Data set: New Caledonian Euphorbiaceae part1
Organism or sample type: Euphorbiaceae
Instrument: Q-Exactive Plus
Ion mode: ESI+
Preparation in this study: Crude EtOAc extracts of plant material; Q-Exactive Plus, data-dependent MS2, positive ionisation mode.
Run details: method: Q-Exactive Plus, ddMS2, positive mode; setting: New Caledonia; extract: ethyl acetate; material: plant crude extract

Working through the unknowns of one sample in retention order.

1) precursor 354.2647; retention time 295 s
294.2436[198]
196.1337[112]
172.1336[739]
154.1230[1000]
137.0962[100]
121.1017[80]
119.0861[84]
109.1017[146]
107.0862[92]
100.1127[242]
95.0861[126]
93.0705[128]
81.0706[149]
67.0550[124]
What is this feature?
By mass alone: 172.1336 C9H18NO2+, 154.1230 C9H16NO+, 137.0962 C9H13O+, 119.0861 C9H11+, 109.1017 C8H13+, 107.0862 C8H11+, 100.1127 C6H14N+, 95.0861 C7H11+, 93.0705 C7H9+, 81.0706 C6H9+, 67.0550 C5H7+.

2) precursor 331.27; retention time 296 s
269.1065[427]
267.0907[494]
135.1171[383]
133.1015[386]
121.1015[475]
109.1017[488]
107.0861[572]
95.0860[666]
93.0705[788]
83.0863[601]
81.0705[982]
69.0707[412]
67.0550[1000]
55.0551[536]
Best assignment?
By mass alone: 109.1017 C8H13+, 107.0861 C8H11+, 95.0860 C7H11+, 93.0705 C7H9+, 83.0863 C6H11+, 81.0705 C6H9+, 67.0550 C5H7+.

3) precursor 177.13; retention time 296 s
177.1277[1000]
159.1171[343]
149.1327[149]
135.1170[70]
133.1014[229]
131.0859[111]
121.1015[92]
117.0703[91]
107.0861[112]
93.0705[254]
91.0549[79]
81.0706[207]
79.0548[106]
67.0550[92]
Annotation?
By mass alone: 91.0549 C7H7+, 81.0706 C6H9+, 79.0548 C6H7+, 67.0550 C5H7+. Possible markers: 91.0549 (benzyl or tropylium).

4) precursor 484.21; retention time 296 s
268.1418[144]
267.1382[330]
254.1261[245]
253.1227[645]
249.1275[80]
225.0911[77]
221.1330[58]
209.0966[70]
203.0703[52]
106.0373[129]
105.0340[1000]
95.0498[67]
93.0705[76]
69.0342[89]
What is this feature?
By mass alone: 95.0498 C6H7O+, 93.0705 C7H9+, 69.0342 C4H5O+.

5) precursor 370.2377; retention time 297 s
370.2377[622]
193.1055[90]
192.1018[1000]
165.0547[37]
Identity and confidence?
Unknown.

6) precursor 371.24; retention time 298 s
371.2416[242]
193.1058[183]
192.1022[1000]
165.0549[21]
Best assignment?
Unassigned.

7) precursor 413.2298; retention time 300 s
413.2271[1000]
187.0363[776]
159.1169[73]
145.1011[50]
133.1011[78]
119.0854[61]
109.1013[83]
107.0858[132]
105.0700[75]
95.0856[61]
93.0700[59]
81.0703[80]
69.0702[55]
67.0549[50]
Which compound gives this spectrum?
By mass alone: 159.1169 C12H15+, 145.1011 C11H13+, 119.0854 C9H11+, 109.1013 C8H13+, 107.0858 C8H11+, 105.0700 C8H9+, 95.0856 C7H11+, 93.0700 C7H9+, 81.0703 C6H9+, 69.0702 C5H9+, 67.0549 C5H7+.

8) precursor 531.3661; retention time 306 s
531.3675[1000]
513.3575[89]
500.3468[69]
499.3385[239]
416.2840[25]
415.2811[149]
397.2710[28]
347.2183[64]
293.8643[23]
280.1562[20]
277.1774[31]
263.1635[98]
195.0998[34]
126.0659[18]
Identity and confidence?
By mass alone: 126.0659 C5H8N3O+.

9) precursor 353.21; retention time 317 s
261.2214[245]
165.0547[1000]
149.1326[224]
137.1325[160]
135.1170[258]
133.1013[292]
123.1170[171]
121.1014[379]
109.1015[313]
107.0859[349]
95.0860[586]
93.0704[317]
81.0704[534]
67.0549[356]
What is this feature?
By mass alone: 149.1326 C11H17+, 137.1325 C10H17+, 123.1170 C9H15+, 109.1015 C8H13+, 107.0859 C8H11+, 95.0860 C7H11+, 93.0704 C7H9+, 81.0704 C6H9+, 67.0549 C5H7+.

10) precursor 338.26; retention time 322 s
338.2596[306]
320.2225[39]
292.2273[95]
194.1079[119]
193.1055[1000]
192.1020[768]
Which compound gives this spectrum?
Composition C20H34NO3+; not identified further. What was isolated is the M+2 isotope of that ion.

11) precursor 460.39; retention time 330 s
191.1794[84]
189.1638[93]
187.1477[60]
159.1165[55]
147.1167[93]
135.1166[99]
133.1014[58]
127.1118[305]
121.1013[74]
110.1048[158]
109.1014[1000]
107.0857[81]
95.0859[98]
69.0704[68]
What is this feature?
By mass alone: 159.1165 C12H15+, 147.1167 C11H15+, 127.1118 C8H15O+, 109.1014 C8H13+, 107.0857 C8H11+, 95.0859 C7H11+, 69.0704 C5H9+.

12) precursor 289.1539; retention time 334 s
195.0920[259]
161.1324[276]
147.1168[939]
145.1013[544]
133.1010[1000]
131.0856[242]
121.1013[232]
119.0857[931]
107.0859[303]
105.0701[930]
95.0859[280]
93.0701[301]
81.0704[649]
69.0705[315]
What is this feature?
By mass alone: 161.1324 C12H17+, 147.1168 C11H15+, 145.1013 C11H13+, 131.0856 C10H11+, 119.0857 C9H11+, 107.0859 C8H11+, 105.0701 C8H9+, 95.0859 C7H11+, 93.0701 C7H9+, 81.0704 C6H9+, 69.0705 C5H9+.

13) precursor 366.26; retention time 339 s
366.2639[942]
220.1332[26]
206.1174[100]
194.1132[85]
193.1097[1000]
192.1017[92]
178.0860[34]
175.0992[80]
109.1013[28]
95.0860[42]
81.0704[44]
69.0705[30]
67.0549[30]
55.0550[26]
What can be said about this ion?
Unassigned.

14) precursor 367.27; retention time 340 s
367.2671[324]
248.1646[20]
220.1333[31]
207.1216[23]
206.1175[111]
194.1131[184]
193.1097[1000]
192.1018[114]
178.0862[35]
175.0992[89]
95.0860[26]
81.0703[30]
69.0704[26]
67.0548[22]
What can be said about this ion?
No confident match or formula.

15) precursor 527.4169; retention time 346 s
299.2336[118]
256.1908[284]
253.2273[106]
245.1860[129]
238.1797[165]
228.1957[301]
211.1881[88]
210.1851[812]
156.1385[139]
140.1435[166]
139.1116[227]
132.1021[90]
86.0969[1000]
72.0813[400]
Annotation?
By mass alone: 156.1385 C9H18NO+, 140.1435 C9H18N+, 139.1116 C9H15O+, 132.1021 C6H14NO2+, 86.0969 C5H12N+, 72.0813 C4H10N+. Possible markers: 86.0969 (leucine or isoleucine immonium).

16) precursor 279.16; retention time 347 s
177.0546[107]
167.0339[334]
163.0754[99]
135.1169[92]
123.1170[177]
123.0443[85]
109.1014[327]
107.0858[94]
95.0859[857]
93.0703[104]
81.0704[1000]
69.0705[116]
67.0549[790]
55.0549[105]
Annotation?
By mass alone: 123.1170 C9H15+, 123.0443 C7H7O2+, 109.1014 C8H13+, 107.0858 C8H11+, 95.0859 C7H11+, 93.0703 C7H9+, 81.0704 C6H9+, 69.0705 C5H9+, 67.0549 C5H7+, 55.0549 C4H7+.

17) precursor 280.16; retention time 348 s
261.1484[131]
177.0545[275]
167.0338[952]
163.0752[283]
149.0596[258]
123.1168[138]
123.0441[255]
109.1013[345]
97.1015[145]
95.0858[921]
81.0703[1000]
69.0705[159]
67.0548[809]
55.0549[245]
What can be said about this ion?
By mass alone: 97.1015 C7H13+, 69.0705 C5H9+, 67.0548 C5H7+, 55.0549 C4H7+.

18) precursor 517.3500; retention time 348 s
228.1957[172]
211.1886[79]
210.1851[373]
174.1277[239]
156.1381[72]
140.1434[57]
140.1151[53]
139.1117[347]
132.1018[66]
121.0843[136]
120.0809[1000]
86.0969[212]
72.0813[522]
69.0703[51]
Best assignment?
By mass alone: 174.1277 C12H16N+, 140.1434 C9H18N+, 139.1117 C9H15O+, 132.1018 C6H14NO2+, 120.0809 C8H10N+, 86.0969 C5H12N+, 72.0813 C4H10N+, 69.0703 C5H9+. Possible markers: 120.0809 (phenylalanine immonium), 86.0969 (leucine or isoleucine immonium).

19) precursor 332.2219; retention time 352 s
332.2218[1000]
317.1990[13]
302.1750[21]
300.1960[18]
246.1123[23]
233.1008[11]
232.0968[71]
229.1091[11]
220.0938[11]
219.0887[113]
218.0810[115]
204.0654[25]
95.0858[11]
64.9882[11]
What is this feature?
By mass alone: 95.0858 C7H11+.

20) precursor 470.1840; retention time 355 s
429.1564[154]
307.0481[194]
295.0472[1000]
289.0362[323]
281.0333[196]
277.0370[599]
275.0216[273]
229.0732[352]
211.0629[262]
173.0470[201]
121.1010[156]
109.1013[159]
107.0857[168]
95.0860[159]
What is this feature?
By mass alone: 109.1013 C8H13+, 107.0857 C8H11+, 95.0860 C7H11+.

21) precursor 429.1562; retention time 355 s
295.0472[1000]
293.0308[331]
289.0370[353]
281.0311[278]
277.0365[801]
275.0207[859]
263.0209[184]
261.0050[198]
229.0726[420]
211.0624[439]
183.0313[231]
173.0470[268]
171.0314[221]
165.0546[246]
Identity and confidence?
No confident match or formula.

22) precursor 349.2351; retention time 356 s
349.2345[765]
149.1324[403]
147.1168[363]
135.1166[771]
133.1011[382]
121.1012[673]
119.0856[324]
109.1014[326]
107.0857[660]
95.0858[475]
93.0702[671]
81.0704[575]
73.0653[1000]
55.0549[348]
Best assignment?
By mass alone: 149.1324 C11H17+, 147.1168 C11H15+, 119.0856 C9H11+, 109.1014 C8H13+, 107.0857 C8H11+, 95.0858 C7H11+, 93.0702 C7H9+, 81.0704 C6H9+, 73.0653 C4H9O+, 55.0549 C4H7+.

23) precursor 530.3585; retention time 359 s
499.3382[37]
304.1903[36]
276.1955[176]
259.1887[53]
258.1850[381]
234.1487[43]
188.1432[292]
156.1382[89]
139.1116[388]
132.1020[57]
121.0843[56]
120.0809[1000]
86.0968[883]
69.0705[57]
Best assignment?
By mass alone: 156.1382 C9H18NO+, 132.1020 C6H14NO2+, 120.0809 C8H10N+, 86.0968 C5H12N+, 69.0705 C5H9+. Possible markers: 120.0809 (phenylalanine immonium), 86.0968 (leucine or isoleucine immonium).

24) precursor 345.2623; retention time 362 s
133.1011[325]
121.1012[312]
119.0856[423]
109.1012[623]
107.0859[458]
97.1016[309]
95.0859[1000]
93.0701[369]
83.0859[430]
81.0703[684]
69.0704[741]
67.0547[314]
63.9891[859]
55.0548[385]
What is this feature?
By mass alone: 119.0856 C9H11+, 109.1012 C8H13+, 107.0859 C8H11+, 97.1016 C7H13+, 95.0859 C7H11+, 93.0701 C7H9+, 83.0859 C6H11+, 81.0703 C6H9+, 69.0704 C5H9+, 67.0547 C5H7+, 55.0548 C4H7+.

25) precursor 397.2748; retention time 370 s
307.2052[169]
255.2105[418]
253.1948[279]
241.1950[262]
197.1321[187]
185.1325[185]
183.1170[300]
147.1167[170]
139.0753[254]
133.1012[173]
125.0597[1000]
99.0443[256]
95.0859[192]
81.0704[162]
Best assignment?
By mass alone: 147.1167 C11H15+, 125.0597 C7H9O2+, 99.0443 C5H7O2+, 95.0859 C7H11+, 81.0704 C6H9+.

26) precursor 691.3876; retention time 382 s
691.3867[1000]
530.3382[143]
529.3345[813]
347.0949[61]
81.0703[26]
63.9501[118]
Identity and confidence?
No annotation.

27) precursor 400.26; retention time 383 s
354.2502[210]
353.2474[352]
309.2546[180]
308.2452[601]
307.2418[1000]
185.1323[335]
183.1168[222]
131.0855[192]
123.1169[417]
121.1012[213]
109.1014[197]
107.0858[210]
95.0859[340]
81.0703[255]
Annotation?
By mass alone: 131.0855 C10H11+, 123.1169 C9H15+, 109.1014 C8H13+, 107.0858 C8H11+, 95.0859 C7H11+, 81.0703 C6H9+.

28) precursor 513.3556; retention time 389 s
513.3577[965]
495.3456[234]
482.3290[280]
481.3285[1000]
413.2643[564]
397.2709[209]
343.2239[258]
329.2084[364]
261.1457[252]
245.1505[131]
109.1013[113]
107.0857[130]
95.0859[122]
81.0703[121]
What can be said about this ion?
By mass alone: 109.1013 C8H13+, 107.0857 C8H11+, 95.0859 C7H11+, 81.0703 C6H9+.

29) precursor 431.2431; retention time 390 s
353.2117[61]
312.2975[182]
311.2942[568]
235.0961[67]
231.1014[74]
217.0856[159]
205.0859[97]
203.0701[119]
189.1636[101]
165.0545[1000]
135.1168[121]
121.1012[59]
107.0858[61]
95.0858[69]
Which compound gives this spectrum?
By mass alone: 107.0858 C8H11+, 95.0858 C7H11+.
